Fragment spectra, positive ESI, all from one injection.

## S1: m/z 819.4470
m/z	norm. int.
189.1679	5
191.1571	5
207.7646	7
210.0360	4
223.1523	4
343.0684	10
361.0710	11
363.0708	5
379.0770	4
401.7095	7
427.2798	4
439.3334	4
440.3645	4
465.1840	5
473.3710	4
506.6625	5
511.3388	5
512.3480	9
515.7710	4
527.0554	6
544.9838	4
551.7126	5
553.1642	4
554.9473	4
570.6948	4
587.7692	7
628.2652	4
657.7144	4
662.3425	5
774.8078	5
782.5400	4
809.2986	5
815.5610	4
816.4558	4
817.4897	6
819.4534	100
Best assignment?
Ion formula probably C42H68NaO14+. Eluted at 362 s.

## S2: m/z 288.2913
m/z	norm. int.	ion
75.0624	2
81.0681	2	C6H9+
83.0779	2
97.0996	2
111.1091	2
123.0822	2
131.0013	2
137.1292	2
170.9173	2
186.9937	2
215.0374	2
229.0207	2
233.1362	2
240.2666	7	C16H34N+ loss of CH4O2
241.2667	2
244.1467	2
245.0721	2
252.2690	7	C17H34N+ loss of 2 H2O
258.1071	2
260.9430	1
265.9375	3
266.8948	2
269.9691	3
270.2802	48	C17H36NO+ loss of H2O
271.2820	4
288.2901	100	C17H38NO2+ precursor
What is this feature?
Ion formula probably C17H38NO2+. Eluted at 406 s.

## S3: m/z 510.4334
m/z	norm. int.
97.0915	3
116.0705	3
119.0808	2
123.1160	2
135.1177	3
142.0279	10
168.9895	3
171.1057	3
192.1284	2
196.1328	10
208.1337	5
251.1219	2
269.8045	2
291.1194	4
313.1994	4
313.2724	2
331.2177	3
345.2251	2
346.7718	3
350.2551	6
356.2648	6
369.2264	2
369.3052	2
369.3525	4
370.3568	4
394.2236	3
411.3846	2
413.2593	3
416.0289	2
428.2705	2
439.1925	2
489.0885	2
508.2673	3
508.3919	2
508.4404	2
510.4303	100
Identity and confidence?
Small ions: 135.1177 C10H15+, 116.0705 C5H10NO2+. No formula scored well. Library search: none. Eluted at 584 s.

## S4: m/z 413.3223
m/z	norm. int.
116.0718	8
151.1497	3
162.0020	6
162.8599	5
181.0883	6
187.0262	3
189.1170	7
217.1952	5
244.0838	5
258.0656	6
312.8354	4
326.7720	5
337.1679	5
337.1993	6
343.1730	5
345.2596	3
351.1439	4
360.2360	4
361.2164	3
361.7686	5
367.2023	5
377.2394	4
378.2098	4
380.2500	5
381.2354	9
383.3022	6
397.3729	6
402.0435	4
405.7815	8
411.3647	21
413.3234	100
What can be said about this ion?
Precursor loses C5H8 to 345.2596. Small ions: 151.1497 C11H19+, 116.0718 C5H10NO2+. No formula scored well. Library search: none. Eluted at 588 s.

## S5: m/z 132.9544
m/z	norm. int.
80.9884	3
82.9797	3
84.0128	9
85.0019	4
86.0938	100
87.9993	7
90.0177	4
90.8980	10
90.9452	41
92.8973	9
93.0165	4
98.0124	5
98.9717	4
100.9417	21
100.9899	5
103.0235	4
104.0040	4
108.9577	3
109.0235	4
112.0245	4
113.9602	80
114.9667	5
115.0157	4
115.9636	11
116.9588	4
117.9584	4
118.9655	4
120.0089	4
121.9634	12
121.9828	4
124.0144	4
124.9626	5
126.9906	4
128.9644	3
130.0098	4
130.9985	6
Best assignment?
Likely inorganic or metal-containing ion. This scan alone may not settle the call. Eluted at 902 s.

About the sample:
Organism or sample type: Mus musculus
Mass spectrometer: maXis
Run details: method: reverse phase C18, ESI positive, maXis Impact HD; extract: ethanol-water (9:1); genotype: Iga knockout; health: NASH, adenomas, no IgA; strain: C57Bl/6; time: 11 months; antibiotics: none; material: feces; treatment: normal chow diet
Data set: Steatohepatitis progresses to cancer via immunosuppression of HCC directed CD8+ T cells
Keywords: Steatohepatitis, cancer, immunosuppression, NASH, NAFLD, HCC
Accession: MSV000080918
